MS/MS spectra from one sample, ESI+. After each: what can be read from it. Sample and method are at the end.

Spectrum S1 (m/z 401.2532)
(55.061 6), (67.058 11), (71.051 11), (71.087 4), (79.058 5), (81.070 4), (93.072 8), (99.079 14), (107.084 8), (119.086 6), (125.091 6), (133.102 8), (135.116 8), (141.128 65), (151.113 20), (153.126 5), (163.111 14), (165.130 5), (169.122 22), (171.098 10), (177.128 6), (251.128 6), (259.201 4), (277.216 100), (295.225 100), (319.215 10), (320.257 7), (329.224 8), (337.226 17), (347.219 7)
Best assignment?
Fragments with one fitting formula: 151.113 C10H15O+, 133.102 C10H13+, 119.086 C9H11+. Formula: undetermined. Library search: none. RT 1477 s.

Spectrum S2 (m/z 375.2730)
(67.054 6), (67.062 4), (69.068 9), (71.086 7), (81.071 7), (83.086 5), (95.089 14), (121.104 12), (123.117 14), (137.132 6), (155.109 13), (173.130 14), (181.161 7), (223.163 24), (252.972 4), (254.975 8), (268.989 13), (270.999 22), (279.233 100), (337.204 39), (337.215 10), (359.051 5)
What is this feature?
Fragments with one fitting formula: 123.117 C9H15+, 81.071 C6H9+, 71.086 C5H11+, 67.054 C5H7+. Formula: undetermined. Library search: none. RT 1479 s.

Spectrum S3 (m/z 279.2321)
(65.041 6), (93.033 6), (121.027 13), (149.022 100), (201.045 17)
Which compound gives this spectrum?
Tentative composition C18H31O2+. This spectrum alone may not be enough to confirm it. Some main peaks are unassigned, so the spectrum may be mixed. RT 1479 s.

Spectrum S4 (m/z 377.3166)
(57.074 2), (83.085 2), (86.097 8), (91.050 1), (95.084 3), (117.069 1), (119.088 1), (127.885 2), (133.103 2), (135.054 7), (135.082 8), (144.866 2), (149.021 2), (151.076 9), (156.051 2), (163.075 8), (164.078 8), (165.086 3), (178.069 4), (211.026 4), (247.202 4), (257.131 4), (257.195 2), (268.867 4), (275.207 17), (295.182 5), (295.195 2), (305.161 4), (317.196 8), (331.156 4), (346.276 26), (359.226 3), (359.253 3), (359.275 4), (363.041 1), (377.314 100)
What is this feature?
Neutral losses: CH5N to 346.276. Fragments with one fitting formula: 86.097 C5H12N+, 83.085 C6H11+. Commonly read as 86.097 (leucine or isoleucine immonium), though other structures fit. Formula: undetermined. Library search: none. RT 1482 s.

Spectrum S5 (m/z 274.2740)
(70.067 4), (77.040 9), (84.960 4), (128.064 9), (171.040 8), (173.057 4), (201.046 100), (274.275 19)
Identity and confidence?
Tentative composition C16H36NO2+. Some main peaks are unassigned, so the spectrum may be mixed. RT 1485 s.

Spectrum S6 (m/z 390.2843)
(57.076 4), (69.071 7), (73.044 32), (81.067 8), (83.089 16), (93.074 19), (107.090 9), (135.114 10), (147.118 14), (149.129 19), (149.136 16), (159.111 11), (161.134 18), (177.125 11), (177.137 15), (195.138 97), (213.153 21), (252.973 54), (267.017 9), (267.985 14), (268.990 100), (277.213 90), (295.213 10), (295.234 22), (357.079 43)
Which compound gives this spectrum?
Tentative composition C20H40NO6+. Some main peaks are unassigned, so the spectrum may be mixed. RT 1485 s.

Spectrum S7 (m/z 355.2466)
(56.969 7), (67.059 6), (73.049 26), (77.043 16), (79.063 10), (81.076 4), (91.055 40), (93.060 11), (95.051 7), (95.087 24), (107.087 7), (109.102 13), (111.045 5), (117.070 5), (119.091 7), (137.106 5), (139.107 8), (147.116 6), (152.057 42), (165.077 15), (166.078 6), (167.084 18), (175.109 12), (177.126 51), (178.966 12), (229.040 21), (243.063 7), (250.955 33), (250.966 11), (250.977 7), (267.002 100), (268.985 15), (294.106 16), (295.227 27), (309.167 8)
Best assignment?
Neutral losses: C2H4O2 to 295.227. Fragments with one fitting formula: 109.102 C8H13+, 91.055 C7H7+. Commonly read as 91.055 (benzyl or tropylium), though other structures fit. Formula: undetermined. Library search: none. RT 1489 s.

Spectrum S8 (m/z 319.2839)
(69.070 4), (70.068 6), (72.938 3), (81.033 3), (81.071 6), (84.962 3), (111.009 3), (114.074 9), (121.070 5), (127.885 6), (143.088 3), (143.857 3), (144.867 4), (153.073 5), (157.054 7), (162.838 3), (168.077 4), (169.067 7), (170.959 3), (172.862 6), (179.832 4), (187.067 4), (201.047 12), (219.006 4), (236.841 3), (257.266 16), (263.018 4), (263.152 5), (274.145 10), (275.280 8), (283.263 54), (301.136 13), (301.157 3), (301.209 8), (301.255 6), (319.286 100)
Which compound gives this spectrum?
Tentative composition C18H39O4+. RT 1491 s.

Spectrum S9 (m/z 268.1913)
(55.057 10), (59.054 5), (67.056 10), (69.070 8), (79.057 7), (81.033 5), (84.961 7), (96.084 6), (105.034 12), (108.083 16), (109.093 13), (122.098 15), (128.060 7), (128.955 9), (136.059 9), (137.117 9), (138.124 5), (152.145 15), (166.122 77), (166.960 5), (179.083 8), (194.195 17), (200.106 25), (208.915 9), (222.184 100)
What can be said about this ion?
Likely formula C15H25NO3 ([M+H]+, ion C15H26NO3+). (p = 0.87). RT 1495 s.
Peaks: 222.184 C14H24NO+ (CH2O2 lost); 166.122 C10H16NO+ (C5H10O2 lost); 152.145 C10H18N+ (C5H8O3 lost); 122.098 C8H12N+ (C7H14O3 lost); 105.034 C7H5O+ (C8H21NO2 lost); 81.033 C5H5O+ (C10H21NO2 lost); 69.070 C5H9+ (C10H17NO3 lost)

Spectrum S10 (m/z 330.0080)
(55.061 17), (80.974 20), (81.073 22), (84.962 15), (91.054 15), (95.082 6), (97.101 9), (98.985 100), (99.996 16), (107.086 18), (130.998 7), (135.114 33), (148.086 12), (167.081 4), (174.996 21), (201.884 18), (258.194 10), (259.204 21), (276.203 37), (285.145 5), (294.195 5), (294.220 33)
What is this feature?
Reads as inorganic or metal-containing ion. A better scan would help confirm this. (p = 0.76). RT 1495 s.

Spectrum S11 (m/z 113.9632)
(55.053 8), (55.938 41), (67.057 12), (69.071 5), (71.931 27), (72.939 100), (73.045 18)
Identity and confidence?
Reads as inorganic or metal-containing ion. (p = 0.80). RT 1499 s.

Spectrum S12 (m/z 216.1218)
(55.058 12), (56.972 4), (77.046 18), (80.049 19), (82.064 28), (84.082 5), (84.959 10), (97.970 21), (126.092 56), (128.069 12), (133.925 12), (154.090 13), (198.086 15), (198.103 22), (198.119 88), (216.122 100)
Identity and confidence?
Ion formula C10H18NO4+; adduct and structure open. A better scan would help confirm this. RT 1499 s.

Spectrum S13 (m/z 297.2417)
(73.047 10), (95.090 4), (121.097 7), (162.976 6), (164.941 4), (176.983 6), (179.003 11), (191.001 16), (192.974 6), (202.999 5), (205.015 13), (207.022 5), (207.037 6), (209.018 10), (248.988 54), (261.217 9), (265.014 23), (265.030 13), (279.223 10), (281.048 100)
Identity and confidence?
Reads as siloxane background ion. (p = 0.95). RT 1500 s.

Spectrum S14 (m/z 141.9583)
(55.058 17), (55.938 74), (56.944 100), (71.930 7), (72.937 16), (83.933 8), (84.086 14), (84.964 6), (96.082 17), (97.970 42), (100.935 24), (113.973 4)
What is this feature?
Reads as inorganic or metal-containing ion. (p = 0.80). RT 1501 s.

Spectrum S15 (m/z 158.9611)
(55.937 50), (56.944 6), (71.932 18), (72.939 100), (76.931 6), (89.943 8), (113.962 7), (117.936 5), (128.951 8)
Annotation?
Reads as inorganic or metal-containing ion. (p = 0.80). RT 1501 s.

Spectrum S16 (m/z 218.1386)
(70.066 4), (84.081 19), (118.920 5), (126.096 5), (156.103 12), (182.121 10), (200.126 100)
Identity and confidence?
Fragments with one fitting formula: 156.103 C8H14NO2+, 84.081 C5H10N+. Commonly read as 84.081 (lysine or pipecolate immonium), though other structures fit. Formula: undetermined. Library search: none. RT 1501 s.

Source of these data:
Source given for the study: vinegar
Acquired on: Agilent 5977B,  TripleTOF5600
Material: commercial vinegar
Dataset: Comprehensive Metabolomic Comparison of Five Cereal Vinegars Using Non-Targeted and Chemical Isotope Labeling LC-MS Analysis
